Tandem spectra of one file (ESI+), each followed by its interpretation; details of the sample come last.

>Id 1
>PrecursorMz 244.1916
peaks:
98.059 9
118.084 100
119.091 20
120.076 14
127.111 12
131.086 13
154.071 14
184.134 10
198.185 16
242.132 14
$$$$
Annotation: Best ion formula, uncertain: C13H26NO3+. Some main peaks are unassigned, so the spectrum may be mixed. RT = 210 s

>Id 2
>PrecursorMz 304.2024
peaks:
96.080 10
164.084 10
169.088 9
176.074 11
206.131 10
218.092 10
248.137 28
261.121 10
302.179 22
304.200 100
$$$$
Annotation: The ion is C17H26N3O2+. This scan alone may not settle the call. RT = 214 s

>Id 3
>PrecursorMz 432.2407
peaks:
84.081 23 <C5H10N+>
86.095 22 <C5H12N+>
106.048 14 <C3H8NO3+>
107.084 21 <C8H11+>
119.085 100 <C9H11+>
129.104 15
129.114 15
135.081 34 <C9H11O+>
282.126 21
415.216 30
$$$$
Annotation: The ion is C24H34NO6+. This scan alone may not settle the call. Estimated probability 0.93. RT = 240 s

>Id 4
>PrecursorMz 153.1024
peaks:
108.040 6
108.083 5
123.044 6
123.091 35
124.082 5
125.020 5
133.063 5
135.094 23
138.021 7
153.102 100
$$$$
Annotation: Ion C8H13N2O+, likely [M+H]+ of C8H12N2O; structure open. RT = 213 s

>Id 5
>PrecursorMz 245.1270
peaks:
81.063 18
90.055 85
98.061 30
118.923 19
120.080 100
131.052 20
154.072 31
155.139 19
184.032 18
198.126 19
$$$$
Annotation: Small ions: 98.061 C5H8NO+, 90.055 C3H8NO2+. Formula candidates: C14H17N2O2+ (score 0.29, explains 56%). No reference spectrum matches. RT = 222 s

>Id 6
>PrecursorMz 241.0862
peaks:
152.062 19
153.070 11 <C12H9+ loss of C3H4O3>
209.059 100 <C14H9O2+ loss of CH4O>
210.062 14
$$$$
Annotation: [M+H]+ of C15H12O3, probably Methyl 2-benzoylbenzoate, COC(=O)c1ccccc1C(=O)c1ccccc1. Likely class: Benzene and substituted derivatives. Estimated probability 0.77. RT = 217 s.
Chance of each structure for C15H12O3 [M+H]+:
Methyl 2-benzoylbenzoate, COC(=O)c1ccccc1C(=O)c1ccccc1 (77%)
something else (23%)

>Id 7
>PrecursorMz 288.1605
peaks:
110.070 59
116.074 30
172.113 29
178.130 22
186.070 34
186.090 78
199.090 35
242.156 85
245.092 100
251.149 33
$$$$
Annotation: Ion C17H22NO3+, likely [M+H]+ of C17H21NO3; structure open. RT = 215 s

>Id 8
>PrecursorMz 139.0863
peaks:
82.027 2 <C4H4NO+ loss of C3H7N>
96.042 1
109.075 11 <C6H9N2+ loss of CH2O>
110.086 2
119.059 2
121.057 3
121.077 18 <C7H9N2+ loss of H2O>
123.118 2
134.977 2
139.087 100 <C7H11N2O+ (precursor)>
$$$$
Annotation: Best ion formula, uncertain: C7H11N2O+. Estimated probability 0.87. RT = 234 s

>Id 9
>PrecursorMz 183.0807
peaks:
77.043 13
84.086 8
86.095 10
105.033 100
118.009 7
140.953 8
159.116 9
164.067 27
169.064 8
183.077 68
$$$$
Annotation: Precursor loses C6H6 to 105.033. Small ions: 86.095 C5H12N+. Formula candidates: C13H11O+ (score 0.11, explains 24%). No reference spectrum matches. RT = 229 s

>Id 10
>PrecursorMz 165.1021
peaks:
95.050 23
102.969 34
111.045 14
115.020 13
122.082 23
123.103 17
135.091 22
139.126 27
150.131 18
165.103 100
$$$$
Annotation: Best ion formula, uncertain: C9H13N2O+. This scan alone may not settle the call. RT = 237 s

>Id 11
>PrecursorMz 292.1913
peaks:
120.081 100 <C8H10N+>
121.082 12
127.111 17 <C8H15O+>
149.056 9
166.085 100 <C9H12NO2+>
167.092 9
245.107 7
263.155 4
$$$$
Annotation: Tentatively Phe-C8:0, CCCCCCCC(=O)NC(Cc1ccccc1)C(=O)O (C17H25NO3, [M+H]+). Estimated probability 0.59. RT = 230 s.
Chance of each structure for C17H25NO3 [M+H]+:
Phe-C8:0, CCCCCCCC(=O)NC(Cc1ccccc1)C(=O)O (59%)
something else (41%)

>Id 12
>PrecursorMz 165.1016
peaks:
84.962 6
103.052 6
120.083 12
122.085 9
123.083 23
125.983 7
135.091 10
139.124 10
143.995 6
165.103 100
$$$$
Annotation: The ion is C9H13N2O+. This scan alone may not settle the call. RT = 223 s

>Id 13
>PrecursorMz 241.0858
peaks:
126.046 4
133.107 7
152.064 17
153.075 6
209.060 100 <C14H9O2+ loss of CH4O>
210.065 15
210.093 6
216.979 4
222.131 5
238.079 6
$$$$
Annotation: Ion C15H13O3+, likely [M+H]+ of C15H12O3; structure open. This scan alone may not settle the call. Estimated probability 0.82. RT = 218 s.
Chance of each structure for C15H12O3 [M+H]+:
Methyl 2-benzoylbenzoate, COC(=O)c1ccccc1C(=O)c1ccccc1 (17%)
methyl 2-(4-formylphenyl)benzoate, COC(=O)c1ccccc1-c1ccc(C=O)cc1 (3%)
methyl 2-(2-formylphenyl)benzoate, COC(=O)c1ccccc1-c1ccccc1C=O (3%)
something else (77%)

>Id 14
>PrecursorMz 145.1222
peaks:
75.044 18 <C3H7O2+ loss of C5H10>
84.959 20
89.058 100
101.058 12 <C5H9O2+ loss of C3H8>
102.969 10
103.074 49 <C5H11O2+ loss of C3H6>
109.102 32 <C8H13+ loss of 2 H2O>
118.034 11
122.021 10
145.123 87 <C8H17O2+ (precursor)>
$$$$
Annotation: Ion C8H17O2+, likely [M+H]+ of C8H16O2; structure open. This scan alone may not settle the call. Estimated probability 0.91. RT = 210 s.
Chance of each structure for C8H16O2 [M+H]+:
octanoate, CCCCCCCC(=O)O (21%)
6-Methylheptanoic acid, CC(C)CCCCC(=O)O (5%)
Methyl heptanoate, CCCCCCC(=O)OC (4%)
something else (70%)

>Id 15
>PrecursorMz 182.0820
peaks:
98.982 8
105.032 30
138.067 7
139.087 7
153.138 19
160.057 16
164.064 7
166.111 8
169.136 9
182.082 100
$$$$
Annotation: The ion is C9H12NO3+. This scan alone may not settle the call. RT = 230 s

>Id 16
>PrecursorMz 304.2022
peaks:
137.070 3 <C7H9N2O+>
162.104 9
163.075 3 <C10H11O2+>
190.098 12 <C10H12N3O+>
218.093 12 <C11H12N3O2+ loss of C6H14>
219.101 10
248.140 61 <C13H18N3O2+ loss of C4H8>
249.141 10
275.163 8
304.202 100 <C17H26N3O2+ (precursor)>
$$$$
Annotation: Ion C17H26N3O2+, likely [M+H]+ of C17H25N3O2; structure open. Estimated probability 0.85. RT = 212 s

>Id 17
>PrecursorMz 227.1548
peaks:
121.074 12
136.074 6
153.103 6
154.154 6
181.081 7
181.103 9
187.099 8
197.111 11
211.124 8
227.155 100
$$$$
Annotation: Best ion formula, uncertain: C15H19N2+. This scan alone may not settle the call. RT = 233 s

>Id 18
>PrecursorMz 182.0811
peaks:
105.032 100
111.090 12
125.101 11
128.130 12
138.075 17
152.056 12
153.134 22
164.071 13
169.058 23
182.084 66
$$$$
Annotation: Precursor loses H2O to 164.071. Formula candidates: C9H12NO3+ (score 0.30, explains 26%). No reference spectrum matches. RT = 228 s

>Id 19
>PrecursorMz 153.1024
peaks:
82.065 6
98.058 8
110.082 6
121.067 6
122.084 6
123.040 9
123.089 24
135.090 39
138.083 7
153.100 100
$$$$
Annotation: The ion is C8H13N2O+. This scan alone may not settle the call. RT = 218 s

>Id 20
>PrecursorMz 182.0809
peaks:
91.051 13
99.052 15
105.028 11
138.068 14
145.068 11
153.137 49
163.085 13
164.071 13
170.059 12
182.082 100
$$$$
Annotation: Best ion formula, uncertain: C9H12NO3+. RT = 233 s

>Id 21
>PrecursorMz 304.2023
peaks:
162.101 5 <C9H12N3+>
177.093 2
190.098 5
191.100 3
218.090 5 <C11H12N3O2+ loss of C6H14>
219.102 6
248.139 37 <C13H18N3O2+ loss of C4H8>
249.141 3
275.161 3
304.202 100 <C17H26N3O2+ (precursor)>
$$$$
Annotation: Ion C17H26N3O2+, likely [M+H]+ of C17H25N3O2; structure open. Estimated probability 0.84. RT = 213 s

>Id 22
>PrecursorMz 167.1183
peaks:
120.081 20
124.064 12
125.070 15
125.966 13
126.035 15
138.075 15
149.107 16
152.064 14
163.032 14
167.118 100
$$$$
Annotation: Ion C9H15N2O+, likely [M+H]+ of C9H14N2O; structure open. RT = 235 s

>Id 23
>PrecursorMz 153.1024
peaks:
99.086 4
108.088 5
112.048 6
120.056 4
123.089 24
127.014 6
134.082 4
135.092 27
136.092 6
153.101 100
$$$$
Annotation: Best ion formula, uncertain: C8H13N2O+. RT = 217 s

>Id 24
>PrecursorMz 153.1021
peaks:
97.990 4
110.021 4
120.058 4
122.083 8
123.091 5 <C7H11N2+ loss of CH2O>
125.034 5
129.058 5
135.092 40 <C8H11N2+ loss of H2O>
138.067 18
153.103 100 <C8H13N2O+ (precursor)>
$$$$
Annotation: Ion C8H13N2O+, likely [M+H]+ of C8H12N2O; structure open. Estimated probability 0.83. RT = 211 s.
Chance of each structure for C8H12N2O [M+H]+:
2-(1,4,5,6-tetrahydrocyclopenta[d]imidazol-2-yl)ethanol, OCCc1nc2c([nH]1)CCC2 (15%)
CCc1cnc(CCO)cn1 (in silico) (4%)
Cc1cnc(CCO)c(C)n1 (in silico) (4%)
something else (77%)

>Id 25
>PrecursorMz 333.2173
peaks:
98.983 26
118.062 29
132.077 25
146.058 28
159.092 37 <C10H11N2+>
170.063 22
174.126 24 <C12H16N+>
188.071 25 <C11H10NO2+>
189.074 27
220.133 100 <C13H18NO2+>
$$$$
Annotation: Ion C19H29N2O3+, likely [M+H]+ of C19H28N2O3; structure open. This scan alone may not settle the call. Estimated probability 0.75. RT = 222 s

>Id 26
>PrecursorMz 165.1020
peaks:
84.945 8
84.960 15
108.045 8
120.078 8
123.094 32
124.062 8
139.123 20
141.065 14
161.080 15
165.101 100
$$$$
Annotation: Best ion formula, uncertain: C9H13N2O+. This scan alone may not settle the call. RT = 218 s

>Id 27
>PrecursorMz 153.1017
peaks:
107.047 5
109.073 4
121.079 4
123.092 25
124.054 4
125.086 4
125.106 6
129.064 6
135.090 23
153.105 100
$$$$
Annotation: Precursor loses H2O to 135.090, CO to 125.106. Formula candidates: C8H13N2O+ (score 0.89, explains 46%). Top candidate: [M+H]+ of C8H12N2O. Under C8H13N2O+: peaks explained: 135.090 C8H11N2+, 125.106 C7H13N2+, 123.092 C7H11N2+. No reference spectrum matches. RT = 216 s

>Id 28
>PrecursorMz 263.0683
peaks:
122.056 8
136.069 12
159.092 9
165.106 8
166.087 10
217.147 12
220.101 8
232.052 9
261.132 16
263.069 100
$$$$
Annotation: Formula: undetermined. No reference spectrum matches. RT = 217 s

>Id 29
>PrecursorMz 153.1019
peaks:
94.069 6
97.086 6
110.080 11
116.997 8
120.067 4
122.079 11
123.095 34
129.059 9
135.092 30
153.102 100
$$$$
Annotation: The ion is C8H13N2O+. This scan alone may not settle the call. RT = 215 s

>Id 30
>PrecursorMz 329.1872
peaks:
94.028 5 <C5H4NO+>
148.075 100 <C9H10NO+>
149.077 6
208.097 76 <C11H14NO3+>
209.099 7
329.187 89 <C19H25N2O3+ (precursor)>
$$$$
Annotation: Best ion formula, uncertain: C19H25N2O3+. Estimated probability 0.67. RT = 212 s

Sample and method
Species: Staphylococcus haemolyticus
Instrument: maXis 4G
Study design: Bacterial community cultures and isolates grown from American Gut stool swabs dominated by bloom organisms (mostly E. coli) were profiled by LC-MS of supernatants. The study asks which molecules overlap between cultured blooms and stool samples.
Extract: solid-phase extraction, methanol eluate
Material: culture supernatant
Medium: tryptic soy broth
Data set: AMG Bloom Attack
Tags: bacteria, cultures, bloom
MassIVE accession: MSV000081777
